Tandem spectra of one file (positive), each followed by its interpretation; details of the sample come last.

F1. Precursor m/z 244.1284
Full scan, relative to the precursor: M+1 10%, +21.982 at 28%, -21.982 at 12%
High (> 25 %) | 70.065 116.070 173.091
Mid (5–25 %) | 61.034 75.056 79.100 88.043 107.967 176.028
[M+H]+ of C10H17N3O4; a weak lead is alanylglycyl-proline, CC(N)C(=O)NCC(=O)N1CCCC1C(=O)O or something close to it. Retention time: 10.1 min. Collision energy 35.
Peak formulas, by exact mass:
- m/z 70.065 C4H8N+ loss of C6H10N2O4
- m/z 116.070 C5H10NO2+ loss of C5H8N2O2
- m/z 173.091 C7H13N2O3+ loss of C3H5NO
Ranked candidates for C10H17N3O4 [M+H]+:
- alanylglycyl-proline, CC(N)C(=O)NCC(=O)N1CCCC1C(=O)O 0.60
- other 0.40

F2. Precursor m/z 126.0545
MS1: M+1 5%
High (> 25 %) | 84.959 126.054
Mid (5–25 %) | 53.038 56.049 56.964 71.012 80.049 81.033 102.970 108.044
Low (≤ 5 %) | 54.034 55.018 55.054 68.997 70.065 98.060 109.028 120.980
Likely formula C6H7NO2 ([M+H]+, ion C6H8NO2+). Retention time: 10.2 min. Collision energy 35.

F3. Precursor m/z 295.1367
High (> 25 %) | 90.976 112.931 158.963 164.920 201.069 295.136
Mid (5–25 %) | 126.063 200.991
Best ion formula, uncertain: C11H20N4NaO4+. This ion alone may not settle the call. Some main peaks are unassigned, so the spectrum may be mixed. The spectrum may be mixed. Retention time: 10.1 min. Collision energy 35.

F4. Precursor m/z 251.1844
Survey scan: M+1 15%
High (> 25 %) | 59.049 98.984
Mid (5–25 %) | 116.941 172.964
Tentatively Tetrapropylene glycol, CC(O)COC(C)COC(C)COC(C)CO (C12H26O5, [M+H]+). This scan alone may not settle the call. Retention time: 10.1 min. Collision energy 35.
Peak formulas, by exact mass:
- m/z 59.049 C3H7O+ loss of C9H20O4
Ranked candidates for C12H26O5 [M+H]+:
- Tetrapropylene glycol, CC(O)COC(C)COC(C)COC(C)CO 0.60
- CC(O)COC(C)COCC(C)OCC(C)O 0.05
- other 0.35

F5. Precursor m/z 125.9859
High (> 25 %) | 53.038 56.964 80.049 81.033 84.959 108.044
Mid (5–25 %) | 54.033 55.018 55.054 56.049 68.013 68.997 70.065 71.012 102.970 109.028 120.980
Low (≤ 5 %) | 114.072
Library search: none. No confident formula. The spectrum may be mixed. Retention time: 10.1 min. Collision energy 35.

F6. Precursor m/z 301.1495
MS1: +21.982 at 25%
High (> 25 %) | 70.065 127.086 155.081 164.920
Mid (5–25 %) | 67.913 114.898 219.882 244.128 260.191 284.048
Likely formula C12H20N4O5 ([M+H]+, ion C12H21N4O5+). Class: Polypeptides. This scan alone may not settle the call. Retention time: 10.1 min. Collision energy 35.
Peak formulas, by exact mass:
- m/z 70.065 C4H8N+
- m/z 127.086 C6H11N2O+ loss of C6H10N2O4
- m/z 155.081 C7H11N2O2+ loss of C5H10N2O3
- m/z 244.128 C10H18N3O4+ loss of C2H3NO
Ranked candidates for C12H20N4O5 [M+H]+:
- CC(NC(=O)C1CCCN1C(=O)CN)C(=O)NCC(=O)O (in silico) 0.13
- other 0.87

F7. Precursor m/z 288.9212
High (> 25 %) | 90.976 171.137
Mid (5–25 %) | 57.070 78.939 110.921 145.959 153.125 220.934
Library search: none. No confident formula. Retention time: 10.2 min. Collision energy 35.

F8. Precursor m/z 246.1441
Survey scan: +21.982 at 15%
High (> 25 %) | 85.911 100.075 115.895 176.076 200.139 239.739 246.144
Best ion formula, uncertain: C10H20N3O4+. This scan alone may not settle the call. Retention time: 10.1 min. Collision energy 35.

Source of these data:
Instrument: Obitrap ID-X Tribrid
Method: HILIC, positive ESI, metabolomics
Run type: pooled QC
Sample: material: Bone
Study: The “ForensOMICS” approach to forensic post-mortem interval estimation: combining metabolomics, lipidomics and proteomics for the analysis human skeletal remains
